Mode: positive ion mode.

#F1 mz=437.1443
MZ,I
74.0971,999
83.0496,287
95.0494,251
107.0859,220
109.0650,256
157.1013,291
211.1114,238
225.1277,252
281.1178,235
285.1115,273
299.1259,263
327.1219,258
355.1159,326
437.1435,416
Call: Best ion formula, uncertain: C21H25O10+. tR 3.8 min.

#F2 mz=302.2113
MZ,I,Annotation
74.0971,128,C4H12N+
86.0969,29,C5H12N+
95.0860,16,C7H11+
107.0858,19,C8H11+
143.1176,19,
163.0752,16,C10H11O2+
165.0914,15,C10H13O2+
179.0708,15,
188.0715,15,C11H10NO2+
194.1175,26,C11H16NO2+
219.9391,42,
267.0868,16,
284.0920,22,
302.2111,999,C19H28NO2+ precursor
Call: Best ion formula, uncertain: C19H28NO2+. tR 2.9 min.

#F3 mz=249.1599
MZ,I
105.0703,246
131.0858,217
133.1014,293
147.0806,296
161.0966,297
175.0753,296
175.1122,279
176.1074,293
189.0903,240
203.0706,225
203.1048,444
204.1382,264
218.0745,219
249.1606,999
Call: Neutral losses: CH3NO to 204.1382. By mass alone: 147.0806 C10H11O+, 133.1014 C10H13+, 131.0858 C10H11+, 105.0703 C8H9+. tR 3.2 min.

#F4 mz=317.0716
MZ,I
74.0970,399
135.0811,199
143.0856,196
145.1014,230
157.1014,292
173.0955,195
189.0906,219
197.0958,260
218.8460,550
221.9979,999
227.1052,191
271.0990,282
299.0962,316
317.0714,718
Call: By mass alone: 74.0970 C4H12N+. tR 2.0 min.

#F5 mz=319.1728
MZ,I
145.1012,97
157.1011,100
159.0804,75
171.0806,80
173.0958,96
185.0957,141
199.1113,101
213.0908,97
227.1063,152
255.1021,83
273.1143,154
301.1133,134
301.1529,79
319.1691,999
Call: Likely calcium adduct ion: CaC13H31N2O2S+. tR 2.9 min.

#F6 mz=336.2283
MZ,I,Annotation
74.0971,556,C4H12N+
110.0605,49,C6H8NO+
152.0707,93,C8H10NO2+
172.9930,85,
202.0905,55,
216.1058,54,
222.0205,65,
244.1002,56,
263.1393,999,C14H19N2O3+ (loss of C4H11N)
272.1311,81,
290.1045,61,
290.1404,93,
318.0968,57,
318.1355,157,
Call: Best ion formula, uncertain: C18H30N3O3+. Another ion of the same compound would help confirm this. tR 3.8 min.

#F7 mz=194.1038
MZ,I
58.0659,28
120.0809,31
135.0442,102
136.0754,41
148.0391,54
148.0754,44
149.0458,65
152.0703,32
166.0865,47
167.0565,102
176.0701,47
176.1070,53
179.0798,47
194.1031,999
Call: Best ion formula, uncertain: C8H12N5O+. The call may need more than this one scan. tR 2.3 min.

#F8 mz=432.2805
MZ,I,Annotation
57.0706,103,C4H9+
74.0971,999,
87.0446,631,C4H7O2+
89.0599,102,C4H9O2+
95.0497,46,C6H7O+
113.0601,94,C6H9O2+
131.0703,63,C6H11O3+
245.0806,42,
333.1328,40,
414.1535,44,
Call: Best ion formula, uncertain: C18H42NO10+. tR 3.8 min.

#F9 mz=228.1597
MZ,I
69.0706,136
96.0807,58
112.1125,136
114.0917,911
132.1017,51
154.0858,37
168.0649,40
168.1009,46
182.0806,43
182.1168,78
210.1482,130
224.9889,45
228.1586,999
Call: Ranked ion formulas (unconfirmed): C12H22NO3+ 0.90. The first would be C12H21NO3 as [M+H]+. Under C12H22NO3+: assigned ions: 154.0858 C8H12NO2+, 132.1017 C6H14NO2+, 114.0917 C6H12NO+, 112.1125 C7H14N+, 96.0807 C6H10N+, 69.0706 C5H9+. tR 1.4 min.

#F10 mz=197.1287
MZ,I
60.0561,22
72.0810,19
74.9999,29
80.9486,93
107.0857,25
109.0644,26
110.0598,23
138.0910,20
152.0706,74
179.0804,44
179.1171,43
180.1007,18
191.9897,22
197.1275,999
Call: Neutral losses: C2H7N to 152.0706. By mass alone: 152.0706 C8H10NO2+, 107.0857 C8H11+, 72.0810 C4H10N+. tR 0.9 min.

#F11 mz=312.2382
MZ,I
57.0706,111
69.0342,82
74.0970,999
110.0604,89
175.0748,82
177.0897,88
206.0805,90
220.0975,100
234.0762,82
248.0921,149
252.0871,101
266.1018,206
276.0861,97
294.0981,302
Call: By mass alone: 110.0604 C6H8NO+, 74.0970 C4H12N+. tR 1.8 min.

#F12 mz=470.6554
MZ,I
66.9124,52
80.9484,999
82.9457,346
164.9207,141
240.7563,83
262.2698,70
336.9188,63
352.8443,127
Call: Likely inorganic or metal-containing ion. tR 0.8 min.

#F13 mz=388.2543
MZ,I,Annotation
57.0707,73,C4H9+
74.0970,894,
87.0446,999,C4H7O2+
89.0603,108,C4H9O2+
113.0599,60,C6H9O2+
131.0706,160,C6H11O3+
217.9786,136,
261.1127,43,
289.1086,46,
307.1173,56,
325.1283,46,
335.1115,46,
353.1219,48,
388.2502,129,
Call: Best ion formula, uncertain: C16H38NO9+. tR 3.5 min.

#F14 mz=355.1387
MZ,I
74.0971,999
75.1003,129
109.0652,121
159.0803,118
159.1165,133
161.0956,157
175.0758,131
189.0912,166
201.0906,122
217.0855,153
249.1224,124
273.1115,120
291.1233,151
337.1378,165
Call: Composition C17H23O8+; not identified further. Another ion of the same compound would help confirm this. tR 2.9 min.

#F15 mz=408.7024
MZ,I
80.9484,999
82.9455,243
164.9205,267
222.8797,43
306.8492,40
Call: Likely inorganic or metal-containing ion. tR 0.8 min.

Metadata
Source given for the study: environmental samples
Acquired on: Q Exactive
Preparation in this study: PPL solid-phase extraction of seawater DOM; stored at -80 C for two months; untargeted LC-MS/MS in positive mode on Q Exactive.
Setting: shipboard incubation experiment
Method: LC-MS/MS positive mode, Q Exactive
Material: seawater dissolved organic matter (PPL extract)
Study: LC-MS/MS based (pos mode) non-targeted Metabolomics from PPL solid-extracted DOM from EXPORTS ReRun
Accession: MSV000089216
